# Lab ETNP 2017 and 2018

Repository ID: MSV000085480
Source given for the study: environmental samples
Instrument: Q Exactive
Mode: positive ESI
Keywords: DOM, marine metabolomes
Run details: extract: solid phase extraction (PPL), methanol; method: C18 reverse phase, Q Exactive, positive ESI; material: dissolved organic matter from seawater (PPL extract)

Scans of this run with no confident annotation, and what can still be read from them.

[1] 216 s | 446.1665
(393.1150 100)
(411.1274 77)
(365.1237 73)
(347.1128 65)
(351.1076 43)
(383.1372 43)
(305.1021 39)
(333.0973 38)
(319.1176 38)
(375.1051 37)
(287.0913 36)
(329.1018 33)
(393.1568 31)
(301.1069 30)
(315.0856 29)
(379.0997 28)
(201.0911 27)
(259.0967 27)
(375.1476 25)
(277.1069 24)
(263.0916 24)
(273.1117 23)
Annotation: Tentative composition C19H28NO11+.
Fragment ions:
  m/z 201.0911 C13H13O2+
  m/z 263.0916 C14H15O5+ (loss of C5H13NO6)
  m/z 273.1117 C16H17O4+ (loss of C3H11NO7)
  m/z 277.1069 C15H17O5+ (loss of C4H11NO6)
  m/z 287.0913 C16H15O5+ (loss of C3H13NO6)
  m/z 301.1069 C17H17O5+ (loss of C2H11NO6)
  m/z 305.1021 C16H17O6+ (loss of C3H11NO5)
  m/z 315.0856 C17H15O6+ (loss of C2H13NO5)
  m/z 319.1176 C17H19O6+ (loss of C2H9NO5)
  m/z 329.1018 C18H17O6+ (loss of CH11NO5)
  m/z 333.0973 C17H17O7+ (loss of C2H11NO4)
  m/z 347.1128 C18H19O7+ (loss of CH9NO4)
  m/z 351.1076 C17H19O8+ (loss of C2H9NO3)
  m/z 365.1237 C18H21O8+ (loss of CH7NO3)
  m/z 411.1274 C19H23O10+ (loss of H2O + NH3)

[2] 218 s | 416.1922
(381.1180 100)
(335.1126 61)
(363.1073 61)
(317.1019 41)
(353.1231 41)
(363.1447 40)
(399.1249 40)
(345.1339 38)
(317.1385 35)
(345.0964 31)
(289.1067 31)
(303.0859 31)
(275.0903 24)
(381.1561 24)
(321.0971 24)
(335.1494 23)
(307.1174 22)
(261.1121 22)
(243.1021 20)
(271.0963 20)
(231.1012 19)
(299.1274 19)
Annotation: C19H30NO9+; most likely C19H26O9 as [M+NH4]+. No structure assigned.
Fragment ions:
  m/z 271.0963 C16H15O4+ (loss of C3H15NO5)
  m/z 289.1067 C16H17O5+ (loss of C3H13NO4)
  m/z 299.1274 C18H19O4+ (loss of CH11NO5)
  m/z 303.0859 C16H15O6+ (loss of C3H15NO3)
  m/z 307.1174 C16H19O6+ (loss of C3H11NO3)
  m/z 317.1019 C17H17O6+ (loss of C2H13NO3)
  m/z 317.1385 C18H21O5+ (loss of CH9NO4)
  m/z 321.0971 C16H17O7+ (loss of C3H13NO2)
  m/z 335.1126 C17H19O7+ (loss of C2H11NO2)
  m/z 335.1494 C18H23O6+ (loss of CH7NO3)
  m/z 345.1339 C19H21O6+ (loss of H9NO3)
  m/z 353.1231 C17H21O8+ (loss of C2H9NO)
  m/z 363.1447 C19H23O7+ (loss of 2 H2O + NH3)

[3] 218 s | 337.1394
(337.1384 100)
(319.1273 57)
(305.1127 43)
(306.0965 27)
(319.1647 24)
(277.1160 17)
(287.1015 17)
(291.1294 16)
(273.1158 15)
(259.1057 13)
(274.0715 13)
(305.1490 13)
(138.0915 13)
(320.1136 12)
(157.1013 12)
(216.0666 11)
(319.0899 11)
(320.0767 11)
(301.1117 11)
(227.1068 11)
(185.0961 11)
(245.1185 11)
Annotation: Tentative composition C16H21N2O6+. This scan alone may not settle the call.
Fragment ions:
  m/z 138.0915 C8H12NO+ (loss of C8H9NO5)
  m/z 157.1013 C12H13+ (loss of C4H8N2O6)
  m/z 185.0961 C13H13O+ (loss of C3H8N2O5)
  m/z 227.1068 C15H15O2+ (loss of CH6N2O4)
  m/z 259.1057 C11H17NO6+•
  m/z 274.0715 C14H12NO5+ (loss of C2H9NO)
  m/z 305.1127 C15H17N2O5+ (loss of CH4O)
  m/z 306.0965 C15H16NO6+ (loss of CH5N)
  m/z 320.1136 C16H18NO6+ (loss of NH3)
  m/z 337.1384 C16H21N2O6+ (precursor)

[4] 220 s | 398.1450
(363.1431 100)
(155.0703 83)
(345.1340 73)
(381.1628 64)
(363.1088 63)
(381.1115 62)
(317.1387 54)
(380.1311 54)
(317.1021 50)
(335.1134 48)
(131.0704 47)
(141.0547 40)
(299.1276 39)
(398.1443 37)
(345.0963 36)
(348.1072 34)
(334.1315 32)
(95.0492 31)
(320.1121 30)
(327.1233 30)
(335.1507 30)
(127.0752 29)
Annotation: Tentative composition C18H24NO9+.
Fragment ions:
  m/z 95.0492 C6H7O+
  m/z 127.0752 C7H11O2+
  m/z 131.0704 C6H11O3+
  m/z 141.0547 C7H9O3+
  m/z 155.0703 C8H11O3+
  m/z 317.1021 C17H17O6+ (loss of CH7NO3)
  m/z 320.1121 C16H18NO6+ (loss of C2H6O3)
  m/z 335.1134 C17H19O7+ (loss of CH5NO2)
  m/z 345.0963 C18H17O7+ (loss of 2 H2O + NH3)
  m/z 348.1072 C17H18NO7+ (loss of CH6O2)
  m/z 363.1088 C18H19O8+ (loss of H2O + NH3)
  m/z 398.1443 C18H24NO9+ (precursor)

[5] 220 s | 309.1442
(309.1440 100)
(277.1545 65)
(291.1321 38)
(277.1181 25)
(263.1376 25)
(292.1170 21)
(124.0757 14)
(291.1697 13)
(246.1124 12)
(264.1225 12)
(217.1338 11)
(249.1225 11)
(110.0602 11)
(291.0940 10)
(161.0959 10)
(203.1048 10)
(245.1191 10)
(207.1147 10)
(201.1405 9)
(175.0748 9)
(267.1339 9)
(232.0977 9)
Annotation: Composition C15H21N2O5+; not identified further. This scan alone may not settle the call.
Fragment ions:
  m/z 110.0602 C6H8NO+ (loss of C9H13NO4)
  m/z 124.0757 C7H10NO+ (loss of C8H11NO4)
  m/z 161.0959 C11H13O+ (loss of C4H8N2O4)
  m/z 175.0748 C11H11O2+ (loss of C4H10N2O3)
  m/z 217.1338 C13H17N2O+ (loss of C2H4O4)
  m/z 232.0977 C13H14NO3+ (loss of C2H7NO2)
  m/z 246.1124 C14H16NO3+ (loss of CH5NO2)
  m/z 249.1225 C13H17N2O3+ (loss of C2H4O2)
  m/z 264.1225 C14H18NO4+ (loss of CH3NO)
  m/z 267.1339 C13H19N2O4+ (loss of C2H2O)
  m/z 277.1181 C14H17N2O4+ (loss of CH4O)
  m/z 292.1170 C15H18NO5+ (loss of NH3)
  m/z 309.1440 C15H21N2O5+ (precursor)

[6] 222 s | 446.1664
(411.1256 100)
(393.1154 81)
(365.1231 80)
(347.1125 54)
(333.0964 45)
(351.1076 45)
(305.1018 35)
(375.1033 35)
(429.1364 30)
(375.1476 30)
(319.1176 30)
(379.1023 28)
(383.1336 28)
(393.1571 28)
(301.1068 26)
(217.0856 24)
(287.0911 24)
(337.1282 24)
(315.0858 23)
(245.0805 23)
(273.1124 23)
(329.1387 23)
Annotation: Tentative composition C19H28NO11+.
Fragment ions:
  m/z 217.0856 C13H13O3+
  m/z 245.0805 C14H13O4+
  m/z 273.1124 C16H17O4+ (loss of C3H11NO7)
  m/z 287.0911 C16H15O5+ (loss of C3H13NO6)
  m/z 301.1068 C17H17O5+ (loss of C2H11NO6)
  m/z 305.1018 C16H17O6+ (loss of C3H11NO5)
  m/z 315.0858 C17H15O6+ (loss of C2H13NO5)
  m/z 319.1176 C17H19O6+ (loss of C2H9NO5)
  m/z 333.0964 C17H17O7+ (loss of C2H11NO4)
  m/z 337.1282 C17H21O7+ (loss of C2H7NO4)
  m/z 347.1125 C18H19O7+ (loss of CH9NO4)
  m/z 351.1076 C17H19O8+ (loss of C2H9NO3)
  m/z 365.1231 C18H21O8+ (loss of CH7NO3)
  m/z 379.1023 C18H19O9+ (loss of CH9NO2)
  m/z 383.1336 C18H23O9+ (loss of CH5NO2)

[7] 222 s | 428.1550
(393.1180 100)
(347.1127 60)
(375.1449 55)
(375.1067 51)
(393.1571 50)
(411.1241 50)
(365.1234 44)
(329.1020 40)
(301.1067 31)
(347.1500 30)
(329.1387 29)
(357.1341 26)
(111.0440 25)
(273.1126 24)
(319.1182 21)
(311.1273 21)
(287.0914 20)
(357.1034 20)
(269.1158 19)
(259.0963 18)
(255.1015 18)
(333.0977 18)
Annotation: C19H26NO10+; most likely C19H22O10 as [M+NH4]+. No structure assigned.
Fragment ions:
  m/z 111.0440 C6H7O2+
  m/z 255.1015 C16H15O3+ (loss of C3H11NO7)
  m/z 259.0963 C15H15O4+ (loss of C4H11NO6)
  m/z 273.1126 C16H17O4+ (loss of C3H9NO6)
  m/z 287.0914 C16H15O5+ (loss of C3H11NO5)
  m/z 301.1067 C17H17O5+ (loss of C2H9NO5)
  m/z 319.1182 C17H19O6+ (loss of C2H7NO4)
  m/z 329.1020 C18H17O6+ (loss of CH9NO4)
  m/z 333.0977 C17H17O7+ (loss of C2H9NO3)
  m/z 347.1127 C18H19O7+ (loss of CH7NO3)
  m/z 365.1234 C18H21O8+ (loss of CH5NO2)
  m/z 375.1067 C19H19O8+ (loss of 2 H2O + NH3)
  m/z 393.1180 C19H21O9+ (loss of H2O + NH3)

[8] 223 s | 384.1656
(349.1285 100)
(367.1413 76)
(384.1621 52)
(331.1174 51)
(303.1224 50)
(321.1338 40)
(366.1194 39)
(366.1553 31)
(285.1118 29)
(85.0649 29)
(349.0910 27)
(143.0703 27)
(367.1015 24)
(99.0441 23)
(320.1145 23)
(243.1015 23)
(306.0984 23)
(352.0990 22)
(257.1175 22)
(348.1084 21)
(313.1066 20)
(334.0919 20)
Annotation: Precursor loses H2O to 366.1553, H2O + NH3 to 349.1285. By mass alone: 143.0703 C7H11O3+, 99.0441 C5H7O2+, 85.0649 C5H9O+.

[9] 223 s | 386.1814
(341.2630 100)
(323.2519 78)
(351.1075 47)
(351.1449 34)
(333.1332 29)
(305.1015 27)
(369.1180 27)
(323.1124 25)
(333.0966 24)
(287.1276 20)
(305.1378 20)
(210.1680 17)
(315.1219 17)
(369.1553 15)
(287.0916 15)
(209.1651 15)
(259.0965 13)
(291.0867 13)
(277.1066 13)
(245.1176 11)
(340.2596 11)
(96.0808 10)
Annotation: C18H28NO8+; most likely C18H24O8 as [M+NH4]+. No structure assigned. Much of the strong signal is not assigned to this ion.

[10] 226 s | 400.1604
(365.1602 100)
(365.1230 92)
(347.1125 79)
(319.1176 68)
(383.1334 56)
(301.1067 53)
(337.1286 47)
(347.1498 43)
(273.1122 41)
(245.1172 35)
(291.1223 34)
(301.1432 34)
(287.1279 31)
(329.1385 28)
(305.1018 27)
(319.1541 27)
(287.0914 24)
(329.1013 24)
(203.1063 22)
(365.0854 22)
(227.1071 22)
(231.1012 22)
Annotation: C18H26NO9+; most likely C18H22O9 as [M+NH4]+. No structure assigned.
Fragment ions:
  m/z 203.1063 C13H15O2+ (loss of C5H11NO7)
  m/z 227.1071 C15H15O2+ (loss of C3H11NO7)
  m/z 231.1012 C14H15O3+ (loss of C4H11NO6)
  m/z 245.1172 C15H17O3+ (loss of C3H9NO6)
  m/z 273.1122 C16H17O4+ (loss of C2H9NO5)
  m/z 287.0914 C16H15O5+ (loss of C2H11NO4)
  m/z 287.1279 C17H19O4+ (loss of CH7NO5)
  m/z 291.1223 C16H19O5+ (loss of C2H7NO4)
  m/z 301.1067 C17H17O5+ (loss of CH9NO4)
  m/z 305.1018 C16H17O6+ (loss of C2H9NO3)
  m/z 319.1176 C17H19O6+ (loss of CH7NO3)
  m/z 329.1013 C18H17O6+ (loss of H9NO3)
  m/z 337.1286 C17H21O7+ (loss of CH5NO2)
  m/z 347.1125 C18H19O7+ (loss of 2 H2O + NH3)
  m/z 365.1230 C18H21O8+ (loss of H2O + NH3)
  m/z 383.1334 C18H23O9+ (loss of NH3)

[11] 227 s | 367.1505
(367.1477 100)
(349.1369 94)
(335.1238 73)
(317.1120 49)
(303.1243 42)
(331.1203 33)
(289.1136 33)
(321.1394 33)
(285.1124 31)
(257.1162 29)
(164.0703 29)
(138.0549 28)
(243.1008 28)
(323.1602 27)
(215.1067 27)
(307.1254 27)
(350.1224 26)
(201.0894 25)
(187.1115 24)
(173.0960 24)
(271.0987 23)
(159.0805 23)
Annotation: Precursor loses CH4O to 335.1238, CO2 to 323.1602, C8H13NO5 to 164.0703. By mass alone: 138.0549 C7H8NO2+.

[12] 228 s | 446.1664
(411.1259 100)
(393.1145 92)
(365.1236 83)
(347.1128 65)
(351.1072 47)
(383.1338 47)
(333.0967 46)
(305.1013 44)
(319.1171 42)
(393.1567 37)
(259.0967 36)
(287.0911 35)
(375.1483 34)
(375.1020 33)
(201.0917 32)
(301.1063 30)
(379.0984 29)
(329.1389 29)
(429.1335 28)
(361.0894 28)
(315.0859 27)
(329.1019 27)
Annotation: Tentative composition C19H28NO11+.
Fragment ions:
  m/z 201.0917 C13H13O2+
  m/z 287.0911 C16H15O5+ (loss of C3H13NO6)
  m/z 301.1063 C17H17O5+ (loss of C2H11NO6)
  m/z 305.1013 C16H17O6+ (loss of C3H11NO5)
  m/z 315.0859 C17H15O6+ (loss of C2H13NO5)
  m/z 319.1171 C17H19O6+ (loss of C2H9NO5)
  m/z 329.1019 C18H17O6+ (loss of CH11NO5)
  m/z 333.0967 C17H17O7+ (loss of C2H11NO4)
  m/z 347.1128 C18H19O7+ (loss of CH9NO4)
  m/z 351.1072 C17H19O8+ (loss of C2H9NO3)
  m/z 365.1236 C18H21O8+ (loss of CH7NO3)
  m/z 383.1338 C18H23O9+ (loss of CH5NO2)

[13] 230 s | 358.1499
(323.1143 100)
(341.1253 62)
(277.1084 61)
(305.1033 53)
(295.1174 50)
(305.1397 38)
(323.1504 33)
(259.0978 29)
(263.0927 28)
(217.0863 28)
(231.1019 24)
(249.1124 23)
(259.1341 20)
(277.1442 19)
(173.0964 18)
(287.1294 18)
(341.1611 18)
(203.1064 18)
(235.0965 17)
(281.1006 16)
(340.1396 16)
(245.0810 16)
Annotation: C16H24NO8+; most likely C16H20O8 as [M+NH4]+. No structure assigned.

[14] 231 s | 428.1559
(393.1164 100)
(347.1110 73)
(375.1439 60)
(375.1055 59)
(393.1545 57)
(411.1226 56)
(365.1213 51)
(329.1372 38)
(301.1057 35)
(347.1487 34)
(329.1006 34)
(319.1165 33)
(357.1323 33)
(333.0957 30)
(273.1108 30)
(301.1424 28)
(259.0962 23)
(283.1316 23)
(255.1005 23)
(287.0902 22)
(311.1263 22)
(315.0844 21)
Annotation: C19H26NO10+; most likely C19H22O10 as [M+NH4]+. No structure assigned.

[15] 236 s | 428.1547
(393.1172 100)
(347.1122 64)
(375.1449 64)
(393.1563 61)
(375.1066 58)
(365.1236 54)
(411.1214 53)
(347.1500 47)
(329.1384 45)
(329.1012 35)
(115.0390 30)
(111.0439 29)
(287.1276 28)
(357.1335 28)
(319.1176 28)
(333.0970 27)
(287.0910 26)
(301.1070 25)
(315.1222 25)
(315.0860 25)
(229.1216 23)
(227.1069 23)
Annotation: C19H26NO10+; most likely C19H22O10 as [M+NH4]+. No structure assigned.
Fragment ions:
  m/z 111.0439 C6H7O2+
  m/z 115.0390 C5H7O3+
  m/z 227.1069 C15H15O2+
  m/z 229.1216 C15H17O2+ (loss of C4H9NO8)
  m/z 287.0910 C16H15O5+ (loss of C3H11NO5)
  m/z 287.1276 C17H19O4+ (loss of C2H7NO6)
  m/z 301.1070 C17H17O5+ (loss of C2H9NO5)
  m/z 315.0860 C17H15O6+ (loss of C2H11NO4)
  m/z 315.1222 C18H19O5+ (loss of CH7NO5)
  m/z 319.1176 C17H19O6+ (loss of C2H7NO4)
  m/z 329.1012 C18H17O6+ (loss of CH9NO4)
  m/z 333.0970 C17H17O7+ (loss of C2H9NO3)
  m/z 347.1122 C18H19O7+ (loss of CH7NO3)
  m/z 365.1236 C18H21O8+ (loss of CH5NO2)
  m/z 375.1066 C19H19O8+ (loss of 2 H2O + NH3)
  m/z 393.1172 C19H21O9+ (loss of H2O + NH3)

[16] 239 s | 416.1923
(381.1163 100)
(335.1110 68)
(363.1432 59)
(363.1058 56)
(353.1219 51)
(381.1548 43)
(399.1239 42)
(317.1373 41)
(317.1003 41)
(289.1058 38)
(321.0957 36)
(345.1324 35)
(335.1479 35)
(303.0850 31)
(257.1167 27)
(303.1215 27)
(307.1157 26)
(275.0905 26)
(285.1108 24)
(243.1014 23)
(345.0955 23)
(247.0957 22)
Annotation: Composition C19H30NO9+; not identified further.

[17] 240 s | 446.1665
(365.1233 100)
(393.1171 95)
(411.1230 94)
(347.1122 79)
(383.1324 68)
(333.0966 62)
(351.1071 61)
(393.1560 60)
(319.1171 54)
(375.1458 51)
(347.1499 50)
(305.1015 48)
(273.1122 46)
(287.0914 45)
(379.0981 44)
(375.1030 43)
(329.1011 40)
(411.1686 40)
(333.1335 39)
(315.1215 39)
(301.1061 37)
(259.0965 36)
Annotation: Tentative composition C19H28NO11+.
Fragment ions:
  m/z 273.1122 C16H17O4+ (loss of C3H11NO7)
  m/z 287.0914 C16H15O5+ (loss of C3H13NO6)
  m/z 301.1061 C17H17O5+ (loss of C2H11NO6)
  m/z 305.1015 C16H17O6+ (loss of C3H11NO5)
  m/z 315.1215 C18H19O5+ (loss of CH9NO6)
  m/z 319.1171 C17H19O6+ (loss of C2H9NO5)
  m/z 329.1011 C18H17O6+ (loss of CH11NO5)
  m/z 333.0966 C17H17O7+ (loss of C2H11NO4)
  m/z 333.1335 C18H21O6+ (loss of CH7NO5)
  m/z 347.1122 C18H19O7+ (loss of CH9NO4)
  m/z 351.1071 C17H19O8+ (loss of C2H9NO3)
  m/z 365.1233 C18H21O8+ (loss of CH7NO3)
  m/z 383.1324 C18H23O9+ (loss of CH5NO2)
  m/z 393.1171 C19H21O9+ (loss of 2 H2O + NH3)

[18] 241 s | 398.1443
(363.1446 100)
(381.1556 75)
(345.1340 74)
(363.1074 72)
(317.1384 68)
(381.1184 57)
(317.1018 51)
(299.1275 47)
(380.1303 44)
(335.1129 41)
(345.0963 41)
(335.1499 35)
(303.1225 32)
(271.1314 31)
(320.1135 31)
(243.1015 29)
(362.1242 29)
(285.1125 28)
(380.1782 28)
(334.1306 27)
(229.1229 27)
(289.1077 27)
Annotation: Composition C18H24NO9+; not identified further.

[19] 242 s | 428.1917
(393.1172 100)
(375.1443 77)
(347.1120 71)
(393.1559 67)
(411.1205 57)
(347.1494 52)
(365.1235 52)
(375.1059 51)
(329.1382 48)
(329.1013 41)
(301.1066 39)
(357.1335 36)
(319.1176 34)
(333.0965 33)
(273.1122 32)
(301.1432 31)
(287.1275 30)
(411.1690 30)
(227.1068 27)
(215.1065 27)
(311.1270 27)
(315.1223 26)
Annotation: C20H30NO9+; most likely C20H26O9 as [M+NH4]+. No structure assigned.
Fragment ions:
  m/z 215.1065 C14H15O2+
  m/z 227.1068 C15H15O2+
  m/z 287.1275 C17H19O4+ (loss of C3H11NO5)
  m/z 301.1066 C17H17O5+ (loss of C3H13NO4)
  m/z 301.1432 C18H21O4+ (loss of C2H9NO5)
  m/z 311.1270 C19H19O4+ (loss of CH11NO5)
  m/z 315.1223 C18H19O5+ (loss of C2H11NO4)
  m/z 319.1176 C17H19O6+ (loss of C3H11NO3)
  m/z 329.1013 C18H17O6+ (loss of C2H13NO3)
  m/z 329.1382 C19H21O5+ (loss of CH9NO4)
  m/z 333.0965 C17H17O7+ (loss of C3H13NO2)
  m/z 347.1120 C18H19O7+ (loss of C2H11NO2)
  m/z 347.1494 C19H23O6+ (loss of CH7NO3)
  m/z 357.1335 C20H21O6+ (loss of H9NO3)
  m/z 365.1235 C18H21O8+ (loss of C2H9NO)
  m/z 375.1443 C20H23O7+ (loss of 2 H2O + NH3)

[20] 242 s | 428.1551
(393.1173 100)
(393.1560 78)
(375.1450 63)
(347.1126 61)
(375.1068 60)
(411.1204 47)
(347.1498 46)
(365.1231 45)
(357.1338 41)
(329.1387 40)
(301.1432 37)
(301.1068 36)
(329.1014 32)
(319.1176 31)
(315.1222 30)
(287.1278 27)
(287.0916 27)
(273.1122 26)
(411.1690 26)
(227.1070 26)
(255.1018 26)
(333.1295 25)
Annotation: C19H26NO10+; most likely C19H22O10 as [M+NH4]+. No structure assigned.
Fragment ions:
  m/z 227.1070 C15H15O2+
  m/z 255.1018 C16H15O3+ (loss of C3H11NO7)
  m/z 273.1122 C16H17O4+ (loss of C3H9NO6)
  m/z 287.0916 C16H15O5+ (loss of C3H11NO5)
  m/z 287.1278 C17H19O4+ (loss of C2H7NO6)
  m/z 301.1068 C17H17O5+ (loss of C2H9NO5)
  m/z 301.1432 C18H21O4+ (loss of CH5NO6)
  m/z 315.1222 C18H19O5+ (loss of CH7NO5)
  m/z 319.1176 C17H19O6+ (loss of C2H7NO4)
  m/z 329.1014 C18H17O6+ (loss of CH9NO4)
  m/z 347.1126 C18H19O7+ (loss of CH7NO3)
  m/z 365.1231 C18H21O8+ (loss of CH5NO2)
  m/z 375.1068 C19H19O8+ (loss of 2 H2O + NH3)
  m/z 393.1173 C19H21O9+ (loss of H2O + NH3)

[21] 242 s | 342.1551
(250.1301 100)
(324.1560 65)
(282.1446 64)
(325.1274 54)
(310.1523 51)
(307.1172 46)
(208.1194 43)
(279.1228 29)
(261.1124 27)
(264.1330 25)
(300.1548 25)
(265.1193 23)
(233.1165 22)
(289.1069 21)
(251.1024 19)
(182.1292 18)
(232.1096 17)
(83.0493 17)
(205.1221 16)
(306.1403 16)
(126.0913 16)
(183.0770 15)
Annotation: C16H24NO7+; most likely C16H20O7 as [M+NH4]+. No structure assigned.

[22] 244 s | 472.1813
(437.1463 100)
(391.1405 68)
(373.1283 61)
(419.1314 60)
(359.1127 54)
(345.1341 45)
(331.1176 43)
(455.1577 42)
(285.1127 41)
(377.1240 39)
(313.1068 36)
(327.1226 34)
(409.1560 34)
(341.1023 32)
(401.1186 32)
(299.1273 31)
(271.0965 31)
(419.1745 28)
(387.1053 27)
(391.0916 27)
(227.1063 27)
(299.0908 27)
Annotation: C21H30NO11+; most likely C21H26O11 as [M+NH4]+. No structure assigned.
